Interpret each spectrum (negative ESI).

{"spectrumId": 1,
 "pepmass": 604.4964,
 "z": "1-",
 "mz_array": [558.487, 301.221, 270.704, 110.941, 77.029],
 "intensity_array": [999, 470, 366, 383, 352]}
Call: Best ion formula, uncertain: C37H66NO5-. This scan alone may not settle the call. RT = 8.0 min Energy setting: 25.

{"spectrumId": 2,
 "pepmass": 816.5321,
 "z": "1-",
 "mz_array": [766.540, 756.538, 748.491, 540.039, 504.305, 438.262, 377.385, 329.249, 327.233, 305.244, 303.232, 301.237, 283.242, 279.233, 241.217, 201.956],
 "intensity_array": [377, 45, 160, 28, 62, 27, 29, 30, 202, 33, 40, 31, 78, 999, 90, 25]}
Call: Tentatively the lipid PC 36:4 (C44H80NO8P, [M+Cl]-). Confidence 0.57. RT = 8.1 min Energy setting: 25.
Peak assignments: 327.233 C22H31O2-; 283.242 C21H31-; 279.233 C18H31O2-; 241.217 C15H29O2-

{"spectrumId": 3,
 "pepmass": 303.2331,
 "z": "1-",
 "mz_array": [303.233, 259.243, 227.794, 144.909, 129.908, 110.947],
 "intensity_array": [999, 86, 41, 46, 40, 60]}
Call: Ion formula C20H31O2-; adduct and structure open. Possibly formed in the source. RT = 8.1 min Energy setting: 25.

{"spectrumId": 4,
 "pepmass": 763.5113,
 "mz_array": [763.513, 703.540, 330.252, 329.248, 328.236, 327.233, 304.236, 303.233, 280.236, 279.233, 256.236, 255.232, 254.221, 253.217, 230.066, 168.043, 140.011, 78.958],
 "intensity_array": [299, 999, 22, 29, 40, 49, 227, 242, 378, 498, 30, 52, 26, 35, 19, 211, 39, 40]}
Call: Ion formula C43H73NO8P-; adduct and structure open. What was isolated is the M+1 isotope of that ion. The spectrum may be mixed. RT = 8.1 min Energy setting: 25.

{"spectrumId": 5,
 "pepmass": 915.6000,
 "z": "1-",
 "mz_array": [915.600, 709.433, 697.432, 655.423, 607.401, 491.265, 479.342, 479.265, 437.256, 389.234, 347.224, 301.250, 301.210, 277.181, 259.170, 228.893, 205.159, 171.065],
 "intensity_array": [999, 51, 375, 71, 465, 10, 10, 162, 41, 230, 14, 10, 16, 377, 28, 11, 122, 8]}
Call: Tentatively CC(C)(C)c1cc(CCC(=O)OCC(CO)(COC(=O)CCc2cc(C(C)(C)C)c(O)c(C(C)(C)C)c2)COC(=O)CCc2cc(C(C)(C)C)c(O)c(C(C)(C)C)c2)cc(C(C)(C)C)c1O or a related isomer (C56H84O10, [M-H]-). Confidence 0.53. RT = 8.1 min Energy setting: 25.
Chance of each structure for C56H84O10 [M-H]-: 0.37 CC(C)(C)c1cc(CCC(=O)OCC(CO)(COC(=O)CCc2cc(C(C)(C)C)c(O)c(C(C)(C)C)c2)COC(=O)CCc2cc(C(C)(C)C)c(O)c(C(C)(C)C)c2)cc(C(C)(C)C)c1O; 0.63 none of these
Peak assignments: 915.600 precursor; 709.433 C42H61O9-; 697.432 C41H61O9-; 655.423 C39H59O8-; 607.401 C38H55O6-; 479.265 C26H39O8-; 389.234 C23H33O5-; 277.181 C17H25O3-; 259.170 C17H23O2-; 205.159 C14H21O-

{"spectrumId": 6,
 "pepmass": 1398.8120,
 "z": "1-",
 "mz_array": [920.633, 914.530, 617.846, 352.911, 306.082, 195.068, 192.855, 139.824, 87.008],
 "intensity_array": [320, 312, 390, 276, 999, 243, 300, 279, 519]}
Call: Ion C67H120N3O27-, likely [M-H]- of C67H121N3O27; structure open. This scan alone may not settle the call. Confidence 0.89. RT = 8.1 min Energy setting: 25.
Chance of each structure for C67H121N3O27 [M-H]-: 0.40 CCCCCCCCCCCCCC=CC(O)C(COC1OC(CO)C(OC2OC(CO)C(OC3OC(CO)C(O)C(O)C3NC(C)=O)C(OC3(C(=O)O)CC(O)C(NC(=O)CO)C(C(O)C(O)CO)O3)C2O)C(O)C1O)NC(=O)CCCCCCCCCCCCCCCCC; 0.03 GM2 t18:0/18:1, CCCCCCCCC=CCCCCCCCC(=O)NC(COC1OC(CO)C(OC2OC(CO)C(OC3OC(CO)C(O)C(O)C3NC(C)=O)C(OC3(C(=O)O)CC(O)C(NC(C)=O)C(C(O)C(O)CO)O3)C2O)C(O)C1O)C(O)C(O)CCCCCCCCCCCCCC; 0.57 none of these
Peak assignments: 920.633 C48H90NO15-; 352.911 C4HO19-; 306.082 C11H16NO9-; 195.068 C13H9NO-•; 87.008 C3H3O3-

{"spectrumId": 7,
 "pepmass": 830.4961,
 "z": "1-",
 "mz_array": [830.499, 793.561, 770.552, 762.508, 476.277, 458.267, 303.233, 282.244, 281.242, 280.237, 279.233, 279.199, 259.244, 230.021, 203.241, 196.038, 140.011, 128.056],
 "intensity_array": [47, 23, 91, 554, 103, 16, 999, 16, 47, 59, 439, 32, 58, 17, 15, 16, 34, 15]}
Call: Probably PS 38:5, C44H76NO10P, as [M+Na-2H]-. This ion alone may not settle the call. Confidence 0.90. RT = 8.2 min Energy setting: 25.
Peak assignments: 830.499 precursor; 762.508 C43H73NO8P-; 303.233 C20H31O2-; 279.233 C18H31O2-; 259.244 C19H31-

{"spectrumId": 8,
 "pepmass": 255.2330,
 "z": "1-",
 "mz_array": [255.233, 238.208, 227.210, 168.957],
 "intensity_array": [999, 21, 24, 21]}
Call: Best ion formula, uncertain: C16H31O2-. Possibly formed in the source. RT = 8.2 min Energy setting: 25.

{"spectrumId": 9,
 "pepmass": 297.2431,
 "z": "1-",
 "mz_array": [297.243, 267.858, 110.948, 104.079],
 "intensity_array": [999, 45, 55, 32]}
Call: Best ion formula, uncertain: C18H33O3-. This scan alone may not settle the call. RT = 8.2 min Energy setting: 25.

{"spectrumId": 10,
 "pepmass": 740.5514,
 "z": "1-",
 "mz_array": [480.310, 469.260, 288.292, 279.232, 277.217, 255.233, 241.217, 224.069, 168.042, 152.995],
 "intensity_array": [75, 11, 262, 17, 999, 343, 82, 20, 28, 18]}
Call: Candidate ion formulas, none certain: C42H78NO7S- (score 0.13, explains 74%). RT = 8.2 min Energy setting: 25.

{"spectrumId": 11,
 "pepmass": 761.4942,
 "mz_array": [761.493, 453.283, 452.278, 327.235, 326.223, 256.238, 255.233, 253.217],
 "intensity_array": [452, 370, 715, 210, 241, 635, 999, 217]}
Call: Probably PE 38:7, C43H72NO8P, as [M-H]-. What was isolated is the M+1 isotope of that ion. Confidence 0.82. RT = 8.3 min Energy setting: 25.

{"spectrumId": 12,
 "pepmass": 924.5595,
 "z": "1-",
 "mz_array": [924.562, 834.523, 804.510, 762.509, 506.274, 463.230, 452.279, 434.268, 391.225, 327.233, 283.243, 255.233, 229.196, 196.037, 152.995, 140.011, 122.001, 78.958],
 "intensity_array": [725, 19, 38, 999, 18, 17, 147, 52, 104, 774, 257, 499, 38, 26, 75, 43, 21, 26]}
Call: Best ion formula, uncertain: C49H83NO13P-. Confidence 0.88. RT = 8.3 min Energy setting: 25.
Peak assignments: 924.562 precursor; 762.509 C43H73NO8P-; 452.279 C28H38NO4-; 434.268 C21H41NO6P-; 391.225 C19H36O6P-; 327.233 C22H31O2-; 283.243 C21H31-; 255.233 C16H31O2-; 152.995 C3H6O5P-; 140.011 C2H7NO4P-

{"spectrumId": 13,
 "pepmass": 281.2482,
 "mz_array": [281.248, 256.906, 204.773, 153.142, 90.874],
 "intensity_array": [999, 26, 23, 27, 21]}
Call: Ion formula C18H33O2-; adduct and structure open. Possibly formed in the source. RT = 8.3 min Energy setting: 25.

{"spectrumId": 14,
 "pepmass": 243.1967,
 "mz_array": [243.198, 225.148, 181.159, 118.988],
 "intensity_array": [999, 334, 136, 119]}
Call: Ion formula C14H27O3-; adduct and structure open. RT = 8.4 min Energy setting: 25.

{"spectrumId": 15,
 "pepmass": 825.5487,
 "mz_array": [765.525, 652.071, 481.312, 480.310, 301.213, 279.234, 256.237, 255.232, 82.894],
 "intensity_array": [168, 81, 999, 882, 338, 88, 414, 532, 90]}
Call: Ion formula C45H79NO10P-; adduct and structure open. What was isolated is the M+1 isotope of that ion. RT = 8.4 min Energy setting: 25.

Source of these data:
Organism or sample type: Mus musculus
Instrument: Thermo Q Exactive Plus Orbitrap
Method: negative mode, reversed phase C18
Material: liver
Genotype: wild type
Treatment: 24 h fasting, no NAC
Sample: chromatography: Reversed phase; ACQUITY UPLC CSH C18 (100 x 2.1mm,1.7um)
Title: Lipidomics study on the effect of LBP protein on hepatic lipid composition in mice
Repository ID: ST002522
